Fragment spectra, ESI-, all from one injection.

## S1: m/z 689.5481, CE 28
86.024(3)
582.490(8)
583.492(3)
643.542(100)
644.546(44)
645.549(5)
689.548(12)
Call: Reads as inorganic or metal-containing ion.

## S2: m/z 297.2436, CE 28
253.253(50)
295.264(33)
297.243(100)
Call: Tentative composition C18H33O3-. May be an in-source fragment.
Assigned peaks: 297.243 precursor; 253.253 C17H33O-

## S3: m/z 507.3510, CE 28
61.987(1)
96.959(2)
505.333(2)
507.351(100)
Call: Tentative composition C30H51O4S-.

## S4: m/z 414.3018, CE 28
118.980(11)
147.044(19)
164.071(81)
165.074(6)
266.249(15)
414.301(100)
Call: Likely formula C26H41NO3 ([M-H]-, ion C26H40NO3-).
Assigned peaks: 414.301 precursor; 266.249 C17H32NO-; 164.071 C9H10NO2-; 147.044 C9H7O2-

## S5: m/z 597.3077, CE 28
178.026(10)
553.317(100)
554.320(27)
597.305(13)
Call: Likely formula C35H42N4O5 ([M-H]-, ion C35H41N4O5-).
Ranked candidates for C35H42N4O5 [M-H]-: 0.28 CCOC(Nc1cccc(-c2cccc(C)c2OCc2ccc3c(c2)CCN(C2CCOC(CC)C2)C3)n1)=C(C=N)C(=O)O; 0.07 CCOC(Nc1cccc(-c2cccc(C)c2OCc2ccc3c(c2)CCN(C2CCOC(C)(C)C2)C3)n1)=C(C=N)C(=O)O; 0.06 CCOC(Nc1cccc(-c2cccc(C)c2OCc2ccc3c(c2)CCN(C2CCCOC(C)C2)C3)n1)=C(C=N)C(=O)O; 0.04 CCOC(Nc1cccc(-c2cccc(C)c2OCc2ccc3c(c2)CCN(C2CC(C)OC(C)C2)C3)n1)=C(C=N)C(=O)O; 0.55 none of these
Assigned peaks: 597.305 precursor; 553.317 C34H41N4O3-; 178.026 C7H4N3O3-

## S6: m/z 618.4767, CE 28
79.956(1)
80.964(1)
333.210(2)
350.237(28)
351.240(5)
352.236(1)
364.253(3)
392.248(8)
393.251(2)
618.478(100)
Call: Tentative composition C34H68NO6S-. Likely class: Fatty Acyls.
Assigned peaks: 618.478 precursor; 392.248 C19H38NO5S-; 364.253 C18H38NO4S-; 350.237 C17H36NO4S-; 333.210 C17H33O4S-

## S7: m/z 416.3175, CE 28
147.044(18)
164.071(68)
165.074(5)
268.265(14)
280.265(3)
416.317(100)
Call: Tentative composition C26H42NO3-. Likely class: Carboxylic acids and derivatives.
Assigned peaks: 416.317 precursor; 280.265 C18H34NO-; 268.265 C17H34NO-; 164.071 C9H10NO2-; 147.044 C9H7O2-

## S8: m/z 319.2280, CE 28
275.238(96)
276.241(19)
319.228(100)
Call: Likely formula C20H32O3 ([M-H]-, ion C20H31O3-).
Assigned peaks: 319.228 precursor; 275.238 C19H31O-

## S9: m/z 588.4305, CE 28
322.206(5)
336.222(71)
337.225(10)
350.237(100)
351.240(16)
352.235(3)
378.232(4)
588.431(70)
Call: Ranked ion formulas (unconfirmed): C32H62NO6S- (72% of fragment height). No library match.

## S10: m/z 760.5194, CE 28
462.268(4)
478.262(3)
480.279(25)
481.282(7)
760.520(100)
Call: Tentative composition C44H76NO5P2-.
Assigned peaks: 760.520 precursor; 480.279 C26H44NO3P2-

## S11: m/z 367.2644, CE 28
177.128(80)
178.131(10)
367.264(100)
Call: Likely formula C25H36O2 ([M-H]-, ion C25H35O2-).
Ranked candidates for C25H36O2 [M-H]-: 0.21 2,2'-Methylenebis(6-tert-butyl-4-ethylphenol), CCc1cc(Cc2cc(CC)cc(C(C)(C)C)c2O)c(O)c(C(C)(C)C)c1; 0.79 none of these
Assigned peaks: 367.264 precursor; 177.128 C12H17O-

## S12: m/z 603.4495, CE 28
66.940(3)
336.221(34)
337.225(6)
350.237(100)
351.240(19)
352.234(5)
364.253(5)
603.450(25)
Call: Likely formula C33H65NO6S ([M-H]-, ion C33H64NO6S-). The selected precursor is its M+1 isotope peak.

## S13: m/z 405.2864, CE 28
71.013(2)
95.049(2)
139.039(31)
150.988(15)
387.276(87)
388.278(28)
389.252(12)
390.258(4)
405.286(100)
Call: Tentative composition C22H37N4O3-. This ion alone may not settle the call.
Assigned peaks: 405.286 precursor; 387.276 C22H35N4O2-; 139.039 C7H7O3-

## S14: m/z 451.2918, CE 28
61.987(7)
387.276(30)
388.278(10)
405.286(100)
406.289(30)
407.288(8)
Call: Tentative composition C23H39N4O5-.
Assigned peaks: 405.286 C22H37N4O3-; 387.276 C22H35N4O2-

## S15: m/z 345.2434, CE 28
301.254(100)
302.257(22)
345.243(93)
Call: Likely formula C22H34O3 ([M-H]-, ion C22H33O3-).
Ranked candidates for C22H34O3 [M-H]-: 0.34 Ginkgolic acid, CCCCCCC=CCCCCCCCc1cccc(O)c1C(=O)O; 0.66 none of these
Assigned peaks: 345.243 precursor; 301.254 C21H33O-
